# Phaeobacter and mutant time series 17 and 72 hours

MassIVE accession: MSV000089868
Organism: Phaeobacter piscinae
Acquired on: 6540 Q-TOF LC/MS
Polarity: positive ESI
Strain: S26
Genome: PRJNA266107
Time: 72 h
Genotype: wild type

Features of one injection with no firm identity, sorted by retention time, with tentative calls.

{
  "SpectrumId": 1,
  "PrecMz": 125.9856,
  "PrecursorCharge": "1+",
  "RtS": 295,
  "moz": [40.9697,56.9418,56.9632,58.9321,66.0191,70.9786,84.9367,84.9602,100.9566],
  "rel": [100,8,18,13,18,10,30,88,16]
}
Reads as inorganic or metal-containing ion. A better scan would help confirm this. (p = 0.77)

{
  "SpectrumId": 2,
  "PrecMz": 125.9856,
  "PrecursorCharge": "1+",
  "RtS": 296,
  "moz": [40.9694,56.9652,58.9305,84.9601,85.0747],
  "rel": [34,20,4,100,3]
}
Reads as inorganic or metal-containing ion. (p = 0.80)

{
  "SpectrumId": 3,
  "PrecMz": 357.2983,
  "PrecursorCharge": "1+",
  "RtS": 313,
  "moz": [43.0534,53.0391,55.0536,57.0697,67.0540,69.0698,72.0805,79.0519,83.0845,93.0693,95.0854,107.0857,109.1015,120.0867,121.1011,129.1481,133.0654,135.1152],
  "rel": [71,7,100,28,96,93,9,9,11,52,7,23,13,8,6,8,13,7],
  "annotation": ["C3H7+","C4H5+","C4H7+","C4H9+","C5H7+","C5H9+","","","C6H11+","C7H9+","C7H11+","C8H11+","C8H13+","","C9H13+","","C9H9O+",""]
}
Ion C21H41O4+, likely [M+H]+ of C21H40O4; structure open. (p = 0.92)

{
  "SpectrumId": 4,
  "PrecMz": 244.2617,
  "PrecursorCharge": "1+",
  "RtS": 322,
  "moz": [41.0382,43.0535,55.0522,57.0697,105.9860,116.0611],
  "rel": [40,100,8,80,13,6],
  "annotation": ["C3H5+","C3H7+","","C4H9+ (loss of C11H25NO)","",""]
}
Tentative composition C15H34NO+. (p = 0.88)

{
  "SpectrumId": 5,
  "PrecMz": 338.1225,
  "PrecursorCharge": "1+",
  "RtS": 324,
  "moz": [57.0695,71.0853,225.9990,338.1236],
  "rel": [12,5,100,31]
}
Formula candidates: C16H20NO7+, score 0.85. Under C16H20NO7+: main product ions: 71.0853 C5H11+, 57.0695 C4H9+.

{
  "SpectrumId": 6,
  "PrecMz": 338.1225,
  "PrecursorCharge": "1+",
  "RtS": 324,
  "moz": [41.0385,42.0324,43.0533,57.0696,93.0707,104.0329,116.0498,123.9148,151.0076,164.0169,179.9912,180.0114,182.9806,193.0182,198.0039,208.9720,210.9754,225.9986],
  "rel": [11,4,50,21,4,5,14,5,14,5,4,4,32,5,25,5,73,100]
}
By mass alone: 116.0498 C8H6N+, 57.0696 C4H9+, 43.0533 C3H7+, 41.0385 C3H5+. Formula candidates: C17H24NO2S2+, score 0.22.

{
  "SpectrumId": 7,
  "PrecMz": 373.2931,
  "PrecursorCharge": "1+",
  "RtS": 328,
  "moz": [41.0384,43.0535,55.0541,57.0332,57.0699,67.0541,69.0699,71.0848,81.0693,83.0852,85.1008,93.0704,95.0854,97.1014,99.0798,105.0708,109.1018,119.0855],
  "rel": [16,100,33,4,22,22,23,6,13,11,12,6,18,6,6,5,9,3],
  "annotation": ["C3H5+","C3H7+","C4H7+","C3H5O+","C4H9+","C5H7+","C5H9+","C5H11+","C6H9+","C6H11+","C6H13+","C7H9+","C7H11+","C7H13+","C6H11O+","C8H9+","C8H13+",""]
}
Tentative composition C21H41O5+. (p = 0.73)

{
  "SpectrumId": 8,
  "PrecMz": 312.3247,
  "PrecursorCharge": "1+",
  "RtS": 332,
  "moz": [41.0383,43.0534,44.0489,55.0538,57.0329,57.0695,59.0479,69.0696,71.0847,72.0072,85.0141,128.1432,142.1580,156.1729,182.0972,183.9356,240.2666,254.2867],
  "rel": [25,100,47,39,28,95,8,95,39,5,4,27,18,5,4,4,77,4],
  "annotation": ["C3H5+","C3H7+","C2H6N+","C4H7+","C3H5O+","C4H9+","C3H7O+","C5H9+","C5H11+","","","C8H18N+ (loss of C12H24O)","C9H20N+ (loss of C11H22O)","","","","C16H34N+ (loss of C4H8O)",""]
}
Ion C20H42NO+, likely [M+H]+ of C20H41NO; structure open. (p = 0.87)

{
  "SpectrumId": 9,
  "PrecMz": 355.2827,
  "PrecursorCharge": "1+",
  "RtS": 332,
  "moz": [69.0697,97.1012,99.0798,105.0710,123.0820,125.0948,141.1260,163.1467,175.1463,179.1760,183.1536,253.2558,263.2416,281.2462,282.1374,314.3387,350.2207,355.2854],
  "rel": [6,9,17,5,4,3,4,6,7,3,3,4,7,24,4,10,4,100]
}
Ion formula C21H39O4+; adduct and structure open. A better scan would help confirm this.

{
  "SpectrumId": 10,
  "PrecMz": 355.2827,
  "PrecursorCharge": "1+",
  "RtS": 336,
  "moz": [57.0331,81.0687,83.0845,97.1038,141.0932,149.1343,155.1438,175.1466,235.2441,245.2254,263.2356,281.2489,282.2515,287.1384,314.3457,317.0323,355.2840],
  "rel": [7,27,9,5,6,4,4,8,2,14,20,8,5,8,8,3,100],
  "annotation": ["C3H5O+","C6H9+","C6H11+","","","","C10H19O+","","","C18H29+ (loss of C3H10O4)","C18H31O+ (loss of C3H8O3)","C18H33O2+ (loss of C3H6O2)","","","","","C21H39O4+ precursor"]
}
Ion formula C21H39O4+; adduct and structure open. (p = 0.94)

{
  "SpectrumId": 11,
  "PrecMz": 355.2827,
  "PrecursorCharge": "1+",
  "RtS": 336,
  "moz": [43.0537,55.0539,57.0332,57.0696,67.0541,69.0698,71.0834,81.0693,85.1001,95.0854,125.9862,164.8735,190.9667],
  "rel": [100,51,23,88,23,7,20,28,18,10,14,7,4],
  "annotation": ["C3H7+","C4H7+","C3H5O+","C4H9+","C5H7+","C5H9+","","C6H9+","C6H13+","C7H11+","","",""]
}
Ion C21H39O4+, likely [M+H]+ of C21H38O4; structure open. (p = 0.71)

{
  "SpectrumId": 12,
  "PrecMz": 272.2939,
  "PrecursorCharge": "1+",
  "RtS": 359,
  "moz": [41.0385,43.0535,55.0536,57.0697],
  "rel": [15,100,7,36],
  "annotation": ["C3H5+","C3H7+","C4H7+","C4H9+"]
}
Tentative composition C17H38NO+. (p = 0.75)

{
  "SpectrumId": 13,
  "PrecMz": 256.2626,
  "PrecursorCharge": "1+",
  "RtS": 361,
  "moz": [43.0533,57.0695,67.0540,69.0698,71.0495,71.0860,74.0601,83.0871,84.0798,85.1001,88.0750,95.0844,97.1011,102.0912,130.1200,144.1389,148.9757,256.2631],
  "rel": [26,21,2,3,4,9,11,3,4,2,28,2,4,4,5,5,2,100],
  "annotation": ["C3H7+","C4H9+ (loss of C12H25NO)","C5H7+ (loss of C11H27NO)","C5H9+ (loss of C11H25NO)","C4H7O+ (loss of C12H27N)","C5H11+ (loss of C11H23NO)","C3H8NO+ (loss of C13H26)","","C5H10N+ (loss of C11H24O)","C6H13+ (loss of C10H21NO)","C4H10NO+ (loss of C12H24)","C7H11+ (loss of C9H23NO)","C7H13+ (loss of C9H21NO)","C5H12NO+ (loss of C11H22)","","C8H18NO+ (loss of C8H16)","","C16H34NO+ precursor"]
}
[M+H]+ of C16H33NO; probably Palmitamide, CCCCCCCCCCCCCCCC(N)=O or a near isomer. Likely class: Fatty Acyls. (p = 0.83).
Ranked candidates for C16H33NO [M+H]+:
- Palmitamide, CCCCCCCCCCCCCCCC(N)=O, p=0.83
- something else, p=0.17

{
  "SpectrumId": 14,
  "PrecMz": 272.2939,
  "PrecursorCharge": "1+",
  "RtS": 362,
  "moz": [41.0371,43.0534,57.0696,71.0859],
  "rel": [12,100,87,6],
  "annotation": ["","C3H7+","C4H9+","C5H11+"]
}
Tentative composition C17H38NO+. (p = 0.75)

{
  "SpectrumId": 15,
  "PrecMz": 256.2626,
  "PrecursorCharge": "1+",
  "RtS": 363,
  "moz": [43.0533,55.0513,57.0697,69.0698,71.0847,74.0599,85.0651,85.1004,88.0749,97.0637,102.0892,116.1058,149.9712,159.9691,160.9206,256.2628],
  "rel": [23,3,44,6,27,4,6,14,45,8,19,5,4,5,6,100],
  "annotation": ["C3H7+","","C4H9+ (loss of C12H25NO)","C5H9+ (loss of C11H25NO)","C5H11+ (loss of C11H23NO)","C3H8NO+ (loss of C13H26)","C5H9O+ (loss of C11H25N)","C6H13+ (loss of C10H21NO)","C4H10NO+ (loss of C12H24)","C6H9O+ (loss of C10H25N)","","C6H14NO+ (loss of C10H20)","","","","C16H34NO+ precursor"]
}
[M+H]+ of C16H33NO; probably Palmitamide, CCCCCCCCCCCCCCCC(N)=O or a near isomer. (p = 0.83).
Ranked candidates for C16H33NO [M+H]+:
- Palmitamide, CCCCCCCCCCCCCCCC(N)=O, p=0.83
- something else, p=0.17

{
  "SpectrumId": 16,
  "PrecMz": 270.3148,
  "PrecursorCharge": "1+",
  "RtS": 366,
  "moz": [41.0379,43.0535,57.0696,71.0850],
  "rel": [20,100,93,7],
  "annotation": ["C3H5+","C3H7+","C4H9+","C5H11+ (loss of C13H29N)"]
}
Ion formula C18H40N+; adduct and structure open. A better scan would help confirm this. (p = 0.97)

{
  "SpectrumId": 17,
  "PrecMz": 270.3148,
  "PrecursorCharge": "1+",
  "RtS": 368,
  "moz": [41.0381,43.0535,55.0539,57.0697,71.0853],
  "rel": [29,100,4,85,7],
  "annotation": ["C3H5+","C3H7+","","C4H9+","C5H11+ (loss of C13H29N)"]
}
Ion formula C18H40N+; adduct and structure open. A better scan would help confirm this. (p = 0.98)

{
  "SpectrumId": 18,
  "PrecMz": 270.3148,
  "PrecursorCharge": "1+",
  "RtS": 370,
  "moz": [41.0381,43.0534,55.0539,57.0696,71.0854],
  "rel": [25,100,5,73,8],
  "annotation": ["C3H5+","C3H7+","C4H7+","C4H9+","C5H11+ (loss of C13H29N)"]
}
Ion formula C18H40N+; adduct and structure open. A better scan would help confirm this. (p = 0.98)

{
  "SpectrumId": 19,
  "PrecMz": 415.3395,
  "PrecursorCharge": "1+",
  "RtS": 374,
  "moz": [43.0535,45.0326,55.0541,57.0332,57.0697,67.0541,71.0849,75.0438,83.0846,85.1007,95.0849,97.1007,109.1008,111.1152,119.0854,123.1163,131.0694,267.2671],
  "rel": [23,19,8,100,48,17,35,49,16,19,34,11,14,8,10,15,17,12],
  "annotation": ["C3H7+","C2H5O+","C4H7+","C3H5O+","C4H9+","C5H7+","C5H11+","C3H7O2+","C6H11+","C6H13+","C7H11+","C7H13+","C8H13+","","C9H11+","C9H15+","C6H11O3+","C18H35O+ (loss of C6H12O4)"]
}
Ion C24H47O5+, likely [M+H]+ of C24H46O5; structure open. Likely class: Glycerolipids. (p = 0.79).
Ranked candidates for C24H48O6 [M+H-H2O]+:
- 3-(2,3-Dihydroxypropoxy)-2-hydroxypropyl stearate, CCCCCCCCCCCCCCCCCC(=O)OCC(O)COCC(O)CO, p=0.11
- [2-(2,3-dihydroxypropoxy)-3-hydroxypropyl] octadecanoate, CCCCCCCCCCCCCCCCCC(=O)OCC(CO)OCC(O)CO, p=0.03
- something else, p=0.86

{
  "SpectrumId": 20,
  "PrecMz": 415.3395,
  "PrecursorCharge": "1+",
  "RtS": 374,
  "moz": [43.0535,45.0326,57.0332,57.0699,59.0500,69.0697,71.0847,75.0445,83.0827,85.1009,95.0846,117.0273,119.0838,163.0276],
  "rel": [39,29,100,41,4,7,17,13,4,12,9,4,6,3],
  "annotation": ["C3H7+","C2H5O+","C3H5O+","C4H9+","","C5H9+","C5H11+","C3H7O2+","","C6H13+","C7H11+","","",""]
}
Ion C24H47O5+, likely [M+H]+ of C24H46O5; structure open. (p = 0.90)

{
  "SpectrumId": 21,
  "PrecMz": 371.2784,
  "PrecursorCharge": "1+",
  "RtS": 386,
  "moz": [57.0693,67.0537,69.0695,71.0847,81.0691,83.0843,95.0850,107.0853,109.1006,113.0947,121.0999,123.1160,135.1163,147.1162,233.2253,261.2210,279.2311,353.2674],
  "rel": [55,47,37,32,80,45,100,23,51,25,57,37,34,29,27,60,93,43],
  "annotation": ["C4H9+","C5H7+","C5H9+","C5H11+","C6H9+","C6H11+","C7H11+","C8H11+","C8H13+","","C9H13+","C9H15+","C10H15+","C11H15+","C17H29+ (loss of C4H10O5)","C18H29O+ (loss of C3H10O4)","C18H31O2+ (loss of C3H8O3)","C21H37O4+ (loss of H2O)"]
}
Ion formula C21H39O5+; adduct and structure open. (p = 0.99)

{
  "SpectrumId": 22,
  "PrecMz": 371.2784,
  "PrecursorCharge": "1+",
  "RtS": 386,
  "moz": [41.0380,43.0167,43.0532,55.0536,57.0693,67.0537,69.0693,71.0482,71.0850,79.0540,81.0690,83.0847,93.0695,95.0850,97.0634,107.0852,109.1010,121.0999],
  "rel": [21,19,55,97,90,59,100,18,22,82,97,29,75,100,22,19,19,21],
  "annotation": ["C3H5+","C2H3O+","C3H7+","C4H7+","C4H9+","C5H7+","C5H9+","C4H7O+","C5H11+","C6H7+","C6H9+","C6H11+","C7H9+","C7H11+","","C8H11+","C8H13+","C9H13+"]
}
Tentatively the lipid MG 18:2;O (C21H38O5, [M+H]+). (p = 0.57)

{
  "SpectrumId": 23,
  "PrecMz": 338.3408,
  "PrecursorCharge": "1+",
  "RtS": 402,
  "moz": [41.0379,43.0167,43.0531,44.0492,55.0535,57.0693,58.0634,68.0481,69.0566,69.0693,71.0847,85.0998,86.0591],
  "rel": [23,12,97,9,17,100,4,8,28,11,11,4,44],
  "annotation": ["C3H5+","C2H3O+","C3H7+","C2H6N+","C4H7+","C4H9+","","","","C5H9+","C5H11+","","C4H8NO+"]
}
Ion C22H44NO+, likely [M+H]+ of C22H43NO; structure open. (p = 0.75)

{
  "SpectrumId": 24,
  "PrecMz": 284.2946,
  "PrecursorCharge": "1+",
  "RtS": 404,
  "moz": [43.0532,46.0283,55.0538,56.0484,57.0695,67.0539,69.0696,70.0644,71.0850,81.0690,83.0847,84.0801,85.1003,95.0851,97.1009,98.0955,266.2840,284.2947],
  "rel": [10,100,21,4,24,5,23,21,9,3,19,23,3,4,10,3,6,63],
  "annotation": ["C3H7+","CH4NO+","C4H7+","","C4H9+","C5H7+","C5H9+","C4H8N+","C5H11+","","C6H11+","C5H10N+","","","C7H13+ (loss of C11H25NO)","","C18H36N+ (loss of H2O)","C18H38NO+ precursor"]
}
Tentative composition C18H38NO+. A better scan would help confirm this. (p = 0.83).
Ranked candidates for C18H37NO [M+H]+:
- Dodecanamide, N-hexyl-, CCCCCCCCCCCC(=O)NCCCCCC, p=0.26
- N-hexadecylacetamide, CCCCCCCCCCCCCCCCNC(C)=O, p=0.03
- something else, p=0.71

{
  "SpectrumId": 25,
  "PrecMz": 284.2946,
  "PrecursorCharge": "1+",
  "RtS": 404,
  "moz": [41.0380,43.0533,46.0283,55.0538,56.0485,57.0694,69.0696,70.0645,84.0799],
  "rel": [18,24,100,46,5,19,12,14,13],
  "annotation": ["C3H5+","C3H7+","CH4NO+","C4H7+","C3H6N+","C4H9+","C5H9+","C4H8N+","C5H10N+"]
}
Tentative composition C18H38NO+. A better scan would help confirm this. (p = 0.84).
Ranked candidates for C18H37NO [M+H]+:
- Dodecanamide, N-hexyl-, CCCCCCCCCCCC(=O)NCCCCCC, p=0.26
- N-hexadecylacetamide, CCCCCCCCCCCCCCCCNC(C)=O, p=0.03
- something else, p=0.71
